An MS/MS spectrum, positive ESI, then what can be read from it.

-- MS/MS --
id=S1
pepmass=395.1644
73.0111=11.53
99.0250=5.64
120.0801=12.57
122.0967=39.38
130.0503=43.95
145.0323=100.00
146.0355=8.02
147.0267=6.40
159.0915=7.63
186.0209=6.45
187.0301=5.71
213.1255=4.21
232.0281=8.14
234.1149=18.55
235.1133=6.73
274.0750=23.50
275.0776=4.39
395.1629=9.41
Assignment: Tentative composition C19H27N2O5S+. Eluted at 212 s.
Annotated peaks: m/z 395.1629 precursor | m/z 274.0750 C11H16NO5S+ loss of C8H11N | m/z 234.1149 C16H14N2+• | m/z 232.0281 C8H10NO5S+ loss of C11H17N | m/z 159.0915 C10H11N2+ | m/z 147.0267 C9H7S+ | m/z 145.0323 C6H9O2S+ | m/z 130.0503 C5H8NO3+ | m/z 122.0967 C8H12N+ | m/z 120.0801 C8H10N+ | m/z 73.0111 C3H5S+

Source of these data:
Source given for the study: food metagenome
Mass spectrometer: maXis
Material: food
Method: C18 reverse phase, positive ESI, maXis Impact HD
Extract: ethanol-water
Dataset: GFOP - Food - Plate1-26;28
